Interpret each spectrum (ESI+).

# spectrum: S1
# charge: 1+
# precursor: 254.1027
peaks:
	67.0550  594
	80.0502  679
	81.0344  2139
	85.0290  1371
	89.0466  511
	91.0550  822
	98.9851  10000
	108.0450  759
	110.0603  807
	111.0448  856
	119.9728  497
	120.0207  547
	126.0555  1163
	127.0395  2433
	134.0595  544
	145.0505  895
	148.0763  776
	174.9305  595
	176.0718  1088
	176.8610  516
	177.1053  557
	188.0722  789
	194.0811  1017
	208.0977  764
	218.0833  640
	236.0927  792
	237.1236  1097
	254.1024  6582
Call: Best ion formula, uncertain: C12H16NO5+. RT = 8 s

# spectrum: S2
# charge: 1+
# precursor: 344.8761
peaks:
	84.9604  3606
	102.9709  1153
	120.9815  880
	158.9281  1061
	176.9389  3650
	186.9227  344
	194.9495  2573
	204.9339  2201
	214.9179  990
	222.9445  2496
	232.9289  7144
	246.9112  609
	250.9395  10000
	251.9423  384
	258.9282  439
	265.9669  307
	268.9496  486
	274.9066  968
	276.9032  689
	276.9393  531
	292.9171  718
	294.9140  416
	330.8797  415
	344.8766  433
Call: Likely inorganic or metal-containing ion. (p = 0.80). RT = 34 s

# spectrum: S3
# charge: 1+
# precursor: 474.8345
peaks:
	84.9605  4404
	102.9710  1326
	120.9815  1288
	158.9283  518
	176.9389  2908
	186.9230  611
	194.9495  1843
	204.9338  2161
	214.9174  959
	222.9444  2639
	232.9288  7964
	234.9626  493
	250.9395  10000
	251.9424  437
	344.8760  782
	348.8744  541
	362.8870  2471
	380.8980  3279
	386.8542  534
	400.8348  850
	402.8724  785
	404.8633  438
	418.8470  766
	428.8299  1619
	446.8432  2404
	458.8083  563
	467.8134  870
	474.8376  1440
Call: Likely inorganic or metal-containing ion. (p = 0.80). RT = 35 s

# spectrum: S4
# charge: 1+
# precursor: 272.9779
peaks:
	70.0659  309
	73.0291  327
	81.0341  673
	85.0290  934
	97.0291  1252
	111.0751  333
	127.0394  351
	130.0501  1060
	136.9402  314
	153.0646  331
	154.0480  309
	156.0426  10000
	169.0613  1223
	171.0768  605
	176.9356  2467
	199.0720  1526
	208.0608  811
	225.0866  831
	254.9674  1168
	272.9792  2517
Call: Mass differences fit H2O to 254.9674. RT = 40 s

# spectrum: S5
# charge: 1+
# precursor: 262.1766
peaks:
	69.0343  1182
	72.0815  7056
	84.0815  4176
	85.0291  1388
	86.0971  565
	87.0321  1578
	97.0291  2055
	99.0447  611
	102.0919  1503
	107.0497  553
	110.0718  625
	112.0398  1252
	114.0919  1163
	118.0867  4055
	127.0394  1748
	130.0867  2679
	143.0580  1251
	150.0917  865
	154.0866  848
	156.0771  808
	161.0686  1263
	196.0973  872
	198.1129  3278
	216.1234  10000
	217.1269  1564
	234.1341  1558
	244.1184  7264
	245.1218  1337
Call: Best ion formula, uncertain: C11H24N3O4+. This spectrum alone may not be enough to confirm it. (p = 0.64). RT = 45 s.
Assigned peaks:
- 69.0343 C4H5O+
- 72.0815 C4H10N+
- 84.0815 C5H10N+
- 85.0291 C4H5O2+
- 86.0971 C5H12N+
- 97.0291 C5H5O2+
- 99.0447 C5H7O2+
- 102.0919 C5H12NO+
- 107.0497 C7H7O+
- 110.0718 C5H8N3+
- 112.0398 C5H6NO2+
- 114.0919 C6H12NO+
- 118.0867 C5H12NO2+
- 127.0394 C6H7O3+
- 130.0867 C6H12NO2+
- 150.0917 C9H12NO+
- 154.0866 C8H12NO2+
- 198.1129 C10H16NO3+ (CH8N2O lost)
- 216.1234 C10H18NO4+ (CH6N2 lost)

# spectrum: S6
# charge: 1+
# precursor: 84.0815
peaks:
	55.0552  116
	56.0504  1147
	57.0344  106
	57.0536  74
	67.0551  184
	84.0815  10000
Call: Mass differences fit NH3 to 67.0551, C2H4 to 56.0504. RT = 47 s

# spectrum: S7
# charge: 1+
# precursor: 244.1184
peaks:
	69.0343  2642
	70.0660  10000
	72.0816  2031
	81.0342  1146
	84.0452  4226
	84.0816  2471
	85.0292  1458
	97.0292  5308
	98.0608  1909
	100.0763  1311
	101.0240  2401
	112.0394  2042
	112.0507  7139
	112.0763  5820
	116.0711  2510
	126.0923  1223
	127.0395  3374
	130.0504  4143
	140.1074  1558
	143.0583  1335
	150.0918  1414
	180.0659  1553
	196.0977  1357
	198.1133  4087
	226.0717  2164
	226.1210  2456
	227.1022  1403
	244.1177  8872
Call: Mass differences fit CH2O2 to 198.1133, C5H8O4 to 112.0763, C6H10O4 to 98.0608. Low-mass fragments fit 150.0918 C9H12NO+, 140.1074 C8H14NO+, 130.0504 C5H8NO3+, 127.0395 C6H7O3+, 126.0923 C7H12NO+, 116.0711 C5H10NO2+, 112.0763 C6H10NO+, 112.0507 C4H6N3O+, 112.0394 C5H6NO2+, 101.0240 C4H5O3+, 100.0763 C5H10NO+, 98.0608 C5H8NO+, 97.0292 C5H5O2+, 85.0292 C4H5O2+, 84.0816 C5H10N+, 84.0452 C4H6NO+, 81.0342 C5H5O+, 72.0816 C4H10N+, 70.0660 C4H8N+, 69.0343 C4H5O+. Possible markers: 84.0816 (lysine or pipecolate immonium), 84.0452 (glutamate or glutamine fragment), 70.0660 (proline immonium). RT = 48 s

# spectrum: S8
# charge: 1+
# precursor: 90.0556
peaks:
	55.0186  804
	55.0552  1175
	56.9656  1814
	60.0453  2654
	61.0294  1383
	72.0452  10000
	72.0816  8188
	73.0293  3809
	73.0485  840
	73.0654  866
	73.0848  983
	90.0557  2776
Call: Mass differences fit NH3 to 73.0293, H2O to 72.0452, CH2O to 60.0453. Low-mass fragments fit 73.0293 C3H5O2+, 72.0452 C3H6NO+. RT = 49 s

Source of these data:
Source: Cyrtopodium glutiniferum
Acquired on: Q Exactive Plus
Preparation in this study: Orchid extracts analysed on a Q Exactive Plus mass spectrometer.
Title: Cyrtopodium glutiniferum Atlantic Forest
